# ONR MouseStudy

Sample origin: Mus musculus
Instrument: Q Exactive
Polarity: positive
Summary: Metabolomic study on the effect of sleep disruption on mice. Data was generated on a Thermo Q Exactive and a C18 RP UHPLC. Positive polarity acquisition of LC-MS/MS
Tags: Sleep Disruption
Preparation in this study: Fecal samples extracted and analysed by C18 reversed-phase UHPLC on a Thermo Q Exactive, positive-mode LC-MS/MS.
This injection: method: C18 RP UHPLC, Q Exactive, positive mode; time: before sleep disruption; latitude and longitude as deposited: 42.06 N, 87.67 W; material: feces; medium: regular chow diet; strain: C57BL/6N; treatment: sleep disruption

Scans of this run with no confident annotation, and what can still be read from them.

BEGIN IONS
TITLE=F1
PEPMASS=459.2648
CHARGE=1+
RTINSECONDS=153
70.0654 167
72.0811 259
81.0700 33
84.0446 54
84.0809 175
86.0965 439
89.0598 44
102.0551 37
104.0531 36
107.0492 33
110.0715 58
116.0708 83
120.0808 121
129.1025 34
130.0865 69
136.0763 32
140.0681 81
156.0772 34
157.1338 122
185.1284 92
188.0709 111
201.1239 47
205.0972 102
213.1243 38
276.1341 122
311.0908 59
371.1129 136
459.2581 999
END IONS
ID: By mass alone: 136.0763 C8H10NO+, 120.0808 C8H10N+, 116.0708 C5H10NO2+, 102.0551 C4H8NO2+, 89.0598 C4H9O2+, 86.0965 C5H12N+, 84.0809 C5H10N+, 84.0446 C4H6NO+, 81.0700 C6H9+, 72.0811 C4H10N+, 70.0654 C4H8N+.

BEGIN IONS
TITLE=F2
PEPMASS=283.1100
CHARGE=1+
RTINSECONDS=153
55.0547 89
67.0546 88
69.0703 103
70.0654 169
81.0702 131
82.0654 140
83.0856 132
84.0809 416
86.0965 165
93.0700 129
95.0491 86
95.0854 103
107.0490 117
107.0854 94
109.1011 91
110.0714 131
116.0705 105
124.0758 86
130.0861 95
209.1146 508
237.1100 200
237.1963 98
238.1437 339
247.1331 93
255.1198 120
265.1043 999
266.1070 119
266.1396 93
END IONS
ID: By mass alone: 116.0705 C5H10NO2+, 109.1011 C8H13+, 107.0854 C8H11+, 95.0854 C7H11+, 93.0700 C7H9+, 86.0965 C5H12N+, 84.0809 C5H10N+, 83.0856 C6H11+, 82.0654 C5H8N+, 81.0702 C6H9+, 70.0654 C4H8N+, 69.0703 C5H9+, 67.0546 C5H7+, 55.0547 C4H7+.

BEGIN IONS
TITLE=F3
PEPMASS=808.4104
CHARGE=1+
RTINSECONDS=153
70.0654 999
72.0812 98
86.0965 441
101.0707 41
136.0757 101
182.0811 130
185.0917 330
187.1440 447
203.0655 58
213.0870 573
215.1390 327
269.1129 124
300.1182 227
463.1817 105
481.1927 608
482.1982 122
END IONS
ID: Ion C37H58N7O13+, likely [M+H]+ of C37H57N7O13; structure open.
Peak assignments: 70.0654 C4H8N+ | 72.0812 C4H10N+ | 86.0965 C5H12N+ | 101.0707 C4H9N2O+ | 136.0757 C8H10NO+ | 182.0811 C9H12NO3+ | 185.0917 C8H13N2O3+ | 187.1440 C9H19N2O2+ | 203.0655 C7H11N2O5+ | 215.1390 C10H19N2O3+

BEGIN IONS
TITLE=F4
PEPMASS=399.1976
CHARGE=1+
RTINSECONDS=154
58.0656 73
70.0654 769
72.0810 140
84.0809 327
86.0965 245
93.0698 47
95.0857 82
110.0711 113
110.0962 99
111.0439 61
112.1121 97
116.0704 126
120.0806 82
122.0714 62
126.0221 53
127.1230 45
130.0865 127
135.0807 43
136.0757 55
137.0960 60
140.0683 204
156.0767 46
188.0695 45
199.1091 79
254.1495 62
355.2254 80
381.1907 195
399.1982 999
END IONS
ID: Candidate ion formulas, none certain: C16H27N6O6+ 0.38. By mass alone: 127.1230 C7H15N2+, 120.0806 C8H10N+, 116.0704 C5H10NO2+, 112.1121 C7H14N+, 110.0962 C7H12N+, 95.0857 C7H11+, 93.0698 C7H9+, 86.0965 C5H12N+, 84.0809 C5H10N+, 72.0810 C4H10N+, 70.0654 C4H8N+, 58.0656 C3H8N+.

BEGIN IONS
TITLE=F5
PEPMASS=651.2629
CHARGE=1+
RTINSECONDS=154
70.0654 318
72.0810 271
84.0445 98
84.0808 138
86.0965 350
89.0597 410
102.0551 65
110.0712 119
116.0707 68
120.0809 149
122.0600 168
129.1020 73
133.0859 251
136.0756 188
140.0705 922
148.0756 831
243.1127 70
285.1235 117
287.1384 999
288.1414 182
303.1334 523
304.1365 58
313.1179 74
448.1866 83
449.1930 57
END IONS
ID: Ion formula probably C33H39N4O10+.
Peak assignments: 70.0654 C4H8N+ | 72.0810 C4H10N+ | 84.0445 C4H6NO+ | 84.0808 C5H10N+ | 86.0965 C5H12N+ | 89.0597 C4H9O2+ | 102.0551 C4H8NO2+ | 110.0712 C5H8N3+ | 116.0707 C5H10NO2+ | 120.0809 C8H10N+ | 122.0600 C7H8NO+ | 129.1020 C6H13N2O+ | 136.0756 C8H10NO+ | 140.0705 C7H10NO2+ | 148.0756 C9H10NO+ | 243.1127 C14H15N2O2+ | 285.1235 C16H17N2O3+ | 287.1384 C16H19N2O3+ | 303.1334 C16H19N2O4+ | 313.1179 C17H17N2O4+ | 448.1866 C25H26N3O5+

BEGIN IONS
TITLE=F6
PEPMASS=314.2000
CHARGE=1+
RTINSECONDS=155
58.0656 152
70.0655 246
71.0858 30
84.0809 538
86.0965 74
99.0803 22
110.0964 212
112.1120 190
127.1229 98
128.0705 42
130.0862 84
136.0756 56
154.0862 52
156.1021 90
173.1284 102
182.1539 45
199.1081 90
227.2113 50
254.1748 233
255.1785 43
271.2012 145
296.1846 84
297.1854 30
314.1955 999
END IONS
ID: By mass alone: 127.1229 C7H15N2+, 112.1120 C7H14N+, 110.0964 C7H12N+, 86.0965 C5H12N+, 84.0809 C5H10N+, 71.0858 C5H11+, 70.0655 C4H8N+, 58.0656 C3H8N+.

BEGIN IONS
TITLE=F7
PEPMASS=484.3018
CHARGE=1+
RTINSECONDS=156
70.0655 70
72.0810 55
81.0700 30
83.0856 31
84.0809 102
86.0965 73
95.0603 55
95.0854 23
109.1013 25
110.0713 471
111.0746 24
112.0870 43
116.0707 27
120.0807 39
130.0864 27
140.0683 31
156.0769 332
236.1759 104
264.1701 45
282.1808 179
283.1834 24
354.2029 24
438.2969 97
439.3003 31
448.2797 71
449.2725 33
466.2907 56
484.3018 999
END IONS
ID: Ion formula probably C24H42N3O7+.
Peak assignments: 70.0655 C4H8N+ | 72.0810 C4H10N+ | 81.0700 C6H9+ | 83.0856 C6H11+ | 84.0809 C5H10N+ | 86.0965 C5H12N+ | 95.0603 C5H7N2+ | 95.0854 C7H11+ | 109.1013 C8H13+ | 110.0713 C5H8N3+ | 112.0870 C5H10N3+ | 116.0707 C5H10NO2+ | 120.0807 C8H10N+ | 130.0864 C6H12NO2+ | 156.0769 C6H10N3O2+ | 236.1759 C13H22N3O+ | 264.1701 C14H22N3O2+ | 282.1808 C14H24N3O3+ | 354.2029 C17H28N3O5+ | 438.2969 C23H40N3O5+ (CH2O2 lost) | 448.2797 C24H38N3O5+ (2 H2O lost) | 466.2907 C24H40N3O6+ (H2O lost) | 484.3018 C24H42N3O7+ precursor

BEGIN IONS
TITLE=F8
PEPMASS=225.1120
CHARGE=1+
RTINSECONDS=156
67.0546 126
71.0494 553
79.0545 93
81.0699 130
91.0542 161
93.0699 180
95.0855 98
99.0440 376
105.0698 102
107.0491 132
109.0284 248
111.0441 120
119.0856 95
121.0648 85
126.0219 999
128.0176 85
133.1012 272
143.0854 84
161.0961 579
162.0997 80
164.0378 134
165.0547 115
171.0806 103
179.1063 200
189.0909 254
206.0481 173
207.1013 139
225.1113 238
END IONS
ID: Ion C12H17O4+, likely [M+H]+ of C12H16O4; structure open.
Peak assignments: 67.0546 C5H7+ | 71.0494 C4H7O+ | 79.0545 C6H7+ | 81.0699 C6H9+ | 91.0542 C7H7+ | 93.0699 C7H9+ | 95.0855 C7H11+ | 99.0440 C5H7O2+ | 105.0698 C8H9+ | 107.0491 C7H7O+ | 109.0284 C6H5O2+ | 111.0441 C6H7O2+ | 119.0856 C9H11+ | 121.0648 C8H9O+ | 143.0854 C11H11+ (CH6O4 lost) | 161.0961 C11H13O+ (CH2O2 + H2O lost) | 165.0547 C9H9O3+ (C3H8O lost) | 171.0806 C12H11O+ (3 H2O lost) | 179.1063 C11H15O2+ (CH2O2 lost) | 189.0909 C12H13O2+ (2 H2O lost) | 207.1013 C12H15O3+ (H2O lost) | 225.1113 C12H17O4+ precursor

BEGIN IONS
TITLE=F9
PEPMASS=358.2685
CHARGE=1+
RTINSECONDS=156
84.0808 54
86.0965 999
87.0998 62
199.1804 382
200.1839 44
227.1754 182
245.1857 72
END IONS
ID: Ion C18H36N3O4+, likely [M+H]+ of C18H35N3O4; structure open.
Structure candidates for C18H35N3O4 [M+H]+, most likely first: Leu-leu-leu, CC(C)CC(N)C(=O)NC(CC(C)C)C(=O)NC(CC(C)C)C(=O)O: 15% | Ile-Ile-Ile, CCC(C)C(N)C(=O)NC(C(=O)NC(C(=O)O)C(C)CC)C(C)CC: 4% | not listed: 81%
Peak assignments: 84.0808 C5H10N+ | 86.0965 C5H12N+ | 199.1804 C11H23N2O+ | 227.1754 C12H23N2O2+ | 245.1857 C12H25N2O3+

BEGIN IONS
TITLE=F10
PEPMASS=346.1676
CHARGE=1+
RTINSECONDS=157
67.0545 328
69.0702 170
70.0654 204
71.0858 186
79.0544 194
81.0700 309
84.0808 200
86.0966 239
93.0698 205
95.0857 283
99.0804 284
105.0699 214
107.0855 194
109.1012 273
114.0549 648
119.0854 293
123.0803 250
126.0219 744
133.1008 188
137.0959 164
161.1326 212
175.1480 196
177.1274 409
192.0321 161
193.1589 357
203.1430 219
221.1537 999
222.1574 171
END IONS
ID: Ion formula C16H28NO5S+; adduct and structure open. A better scan would help confirm this.
Peak assignments: 67.0545 C5H7+ | 69.0702 C5H9+ | 70.0654 C4H8N+ | 71.0858 C5H11+ | 79.0544 C6H7+ | 81.0700 C6H9+ | 84.0808 C5H10N+ | 86.0966 C5H12N+ | 93.0698 C7H9+ | 95.0857 C7H11+ | 99.0804 C6H11O+ | 105.0699 C8H9+ | 107.0855 C8H11+ | 109.1012 C8H13+ | 114.0549 C5H8NO2+ | 119.0854 C9H11+ | 123.0803 C8H11O+ | 126.0219 C2H8NO3S+ | 137.0959 C9H13O+ | 161.1326 C12H17+ | 175.1480 C13H19+ | 177.1274 C12H17O+ | 192.0321 C6H10NO4S+ | 193.1589 C13H21O+ | 203.1430 C14H19O+ | 221.1537 C14H21O2+

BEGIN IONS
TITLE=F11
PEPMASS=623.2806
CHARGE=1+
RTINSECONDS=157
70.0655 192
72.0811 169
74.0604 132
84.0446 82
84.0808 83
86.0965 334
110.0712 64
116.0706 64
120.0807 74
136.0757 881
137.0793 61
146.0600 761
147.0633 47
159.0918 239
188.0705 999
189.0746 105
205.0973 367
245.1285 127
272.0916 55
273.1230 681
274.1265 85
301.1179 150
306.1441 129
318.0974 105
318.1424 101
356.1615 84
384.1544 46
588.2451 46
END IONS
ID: Ion formula probably C31H39N6O8+.
Peak assignments: 70.0655 C4H8N+ | 72.0811 C4H10N+ | 74.0604 C3H8NO+ | 84.0446 C4H6NO+ | 84.0808 C5H10N+ | 86.0965 C5H12N+ | 110.0712 C5H8N3+ | 116.0706 C5H10NO2+ | 120.0807 C8H10N+ | 136.0757 C8H10NO+ | 146.0600 C9H8NO+ | 159.0918 C10H11N2+ | 188.0705 C11H10NO2+ | 205.0973 C11H13N2O2+ | 245.1285 C14H17N2O2+ | 273.1230 C15H17N2O3+ | 306.1441 C15H20N3O4+ | 356.1615 C19H22N3O4+ | 384.1544 C20H22N3O5+ | 588.2451 C31H34N5O7+ (H2O + NH3 lost)

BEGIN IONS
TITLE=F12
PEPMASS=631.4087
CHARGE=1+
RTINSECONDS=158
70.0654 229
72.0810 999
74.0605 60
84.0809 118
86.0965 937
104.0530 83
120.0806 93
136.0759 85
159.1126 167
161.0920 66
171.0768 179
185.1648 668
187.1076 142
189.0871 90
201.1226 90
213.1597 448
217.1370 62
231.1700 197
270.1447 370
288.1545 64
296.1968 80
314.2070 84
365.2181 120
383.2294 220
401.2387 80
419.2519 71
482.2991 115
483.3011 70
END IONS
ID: By mass alone: 120.0806 C8H10N+, 86.0965 C5H12N+, 84.0809 C5H10N+, 74.0605 C3H8NO+, 72.0810 C4H10N+, 70.0654 C4H8N+.

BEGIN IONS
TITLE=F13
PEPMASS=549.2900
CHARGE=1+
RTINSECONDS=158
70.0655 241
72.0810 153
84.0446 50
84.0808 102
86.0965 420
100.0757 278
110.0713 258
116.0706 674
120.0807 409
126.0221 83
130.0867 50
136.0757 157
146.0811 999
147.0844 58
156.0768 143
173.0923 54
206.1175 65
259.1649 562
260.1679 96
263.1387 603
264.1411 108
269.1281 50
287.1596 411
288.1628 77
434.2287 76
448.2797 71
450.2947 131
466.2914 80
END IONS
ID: Ion C27H41N4O8+, likely [M+H]+ of C27H40N4O8; structure open.
Peak assignments: 70.0655 C4H8N+ | 72.0810 C4H10N+ | 84.0446 C4H6NO+ | 84.0808 C5H10N+ | 86.0965 C5H12N+ | 100.0757 C5H10NO+ | 110.0713 C5H8N3+ | 116.0706 C5H10NO2+ | 120.0807 C8H10N+ | 130.0867 C6H12NO2+ | 136.0757 C8H10NO+ | 146.0811 C6H12NO3+ | 156.0768 C6H10N3O2+ | 173.0923 C7H13N2O3+ | 206.1175 C12H16NO2+ | 259.1649 C12H23N2O4+ | 263.1387 C14H19N2O3+ | 269.1281 C16H17N2O2+ | 287.1596 C13H23N2O5+ | 434.2287 C22H32N3O6+ | 448.2797 C24H38N3O5+ | 450.2947 C24H40N3O5+ (C3HNO3 lost) | 466.2914 C24H40N3O6+ (C3HNO2 lost)

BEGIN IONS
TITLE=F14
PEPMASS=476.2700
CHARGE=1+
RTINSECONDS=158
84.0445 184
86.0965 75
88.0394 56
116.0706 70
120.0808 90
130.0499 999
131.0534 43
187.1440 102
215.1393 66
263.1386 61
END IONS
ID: By mass alone: 130.0499 C5H8NO3+, 120.0808 C8H10N+, 116.0706 C5H10NO2+, 88.0394 C3H6NO2+, 86.0965 C5H12N+, 84.0445 C4H6NO+.

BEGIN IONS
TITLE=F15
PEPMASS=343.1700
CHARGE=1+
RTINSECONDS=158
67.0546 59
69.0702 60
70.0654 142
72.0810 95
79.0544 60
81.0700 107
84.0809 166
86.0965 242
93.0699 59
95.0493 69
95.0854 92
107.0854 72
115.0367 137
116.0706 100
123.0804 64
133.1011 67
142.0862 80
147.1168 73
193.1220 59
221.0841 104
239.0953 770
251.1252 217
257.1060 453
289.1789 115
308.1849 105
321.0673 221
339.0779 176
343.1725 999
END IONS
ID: By mass alone: 147.1168 C11H15+, 116.0706 C5H10NO2+, 107.0854 C8H11+, 95.0854 C7H11+, 93.0699 C7H9+, 86.0965 C5H12N+, 84.0809 C5H10N+, 81.0700 C6H9+, 79.0544 C6H7+, 72.0810 C4H10N+, 70.0654 C4H8N+, 69.0702 C5H9+, 67.0546 C5H7+.

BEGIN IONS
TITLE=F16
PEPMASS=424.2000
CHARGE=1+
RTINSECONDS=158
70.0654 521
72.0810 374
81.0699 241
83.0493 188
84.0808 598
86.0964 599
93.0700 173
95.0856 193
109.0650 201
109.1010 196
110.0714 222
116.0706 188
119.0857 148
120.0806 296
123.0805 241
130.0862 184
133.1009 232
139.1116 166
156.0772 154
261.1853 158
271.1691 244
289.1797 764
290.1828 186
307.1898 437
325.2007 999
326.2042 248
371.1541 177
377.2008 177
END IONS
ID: By mass alone: 120.0806 C8H10N+, 119.0857 C9H11+, 116.0706 C5H10NO2+, 109.1010 C8H13+, 95.0856 C7H11+, 93.0700 C7H9+, 86.0964 C5H12N+, 84.0808 C5H10N+, 81.0699 C6H9+, 72.0810 C4H10N+, 70.0654 C4H8N+.

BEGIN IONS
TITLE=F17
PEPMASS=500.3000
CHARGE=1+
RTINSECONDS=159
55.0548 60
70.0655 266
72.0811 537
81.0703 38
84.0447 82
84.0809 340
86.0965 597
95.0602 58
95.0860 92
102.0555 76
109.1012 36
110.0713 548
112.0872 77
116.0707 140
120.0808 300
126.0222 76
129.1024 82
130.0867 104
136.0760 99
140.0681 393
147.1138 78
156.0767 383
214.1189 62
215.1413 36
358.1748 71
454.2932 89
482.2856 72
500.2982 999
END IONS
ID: Candidate ion formulas, none certain: C24H42N3O8+ 0.20. Precursor loses CH2O2 to 454.2932. By mass alone: 120.0808 C8H10N+, 116.0707 C5H10NO2+, 109.1012 C8H13+, 102.0555 C4H8NO2+, 95.0860 C7H11+, 95.0602 C5H7N2+, 86.0965 C5H12N+, 84.0809 C5H10N+, 84.0447 C4H6NO+, 81.0703 C6H9+, 72.0811 C4H10N+, 70.0655 C4H8N+, 55.0548 C4H7+.

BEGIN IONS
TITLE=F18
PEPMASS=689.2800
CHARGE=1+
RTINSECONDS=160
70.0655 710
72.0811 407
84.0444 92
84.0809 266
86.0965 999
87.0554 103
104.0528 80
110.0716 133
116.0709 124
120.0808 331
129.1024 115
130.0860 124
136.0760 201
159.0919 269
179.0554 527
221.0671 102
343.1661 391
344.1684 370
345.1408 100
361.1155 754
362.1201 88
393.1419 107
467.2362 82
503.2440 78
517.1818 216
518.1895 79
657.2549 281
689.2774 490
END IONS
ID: Ion formula probably C34H42N4NaO10+.
Peak assignments: 70.0655 C4H8N+ | 72.0811 C4H10N+ | 84.0444 C4H6NO+ | 84.0809 C5H10N+ | 86.0965 C5H12N+ | 87.0554 C3H7N2O+ | 110.0716 C5H8N3+ | 116.0709 C5H10NO2+ | 120.0808 C8H10N+ | 129.1024 C6H13N2O+ | 130.0860 C6H12NO2+ | 136.0760 C8H10NO+ | 159.0919 C10H11N2+ | 657.2549 C33H38N4NaO9+ (CH4O lost) | 689.2774 C34H42N4NaO10+ precursor

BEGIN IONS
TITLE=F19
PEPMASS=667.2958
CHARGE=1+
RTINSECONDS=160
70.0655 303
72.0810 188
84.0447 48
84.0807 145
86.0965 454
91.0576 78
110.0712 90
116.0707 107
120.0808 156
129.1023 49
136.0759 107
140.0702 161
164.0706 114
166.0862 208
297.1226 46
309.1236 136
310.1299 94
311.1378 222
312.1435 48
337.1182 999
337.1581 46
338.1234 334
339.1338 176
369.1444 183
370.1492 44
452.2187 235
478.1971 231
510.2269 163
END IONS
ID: Ion formula probably C34H43N4O10+. A better scan would help confirm this.
Peak assignments: 70.0655 C4H8N+ | 72.0810 C4H10N+ | 84.0447 C4H6NO+ | 84.0807 C5H10N+ | 86.0965 C5H12N+ | 110.0712 C5H8N3+ | 116.0707 C5H10NO2+ | 120.0808 C8H10N+ | 129.1023 C6H13N2O+ | 136.0759 C8H10NO+ | 140.0702 C7H10NO2+ | 164.0706 C9H10NO2+ | 166.0862 C9H12NO2+ | 297.1226 C17H17N2O3+ | 309.1236 C18H17N2O3+ | 310.1299 C15H20NO6+ | 311.1378 C18H19N2O3+ | 337.1182 C19H17N2O4+ | 339.1338 C19H19N2O4+ | 369.1444 C20H21N2O5+ | 478.1971 C26H28N3O6+
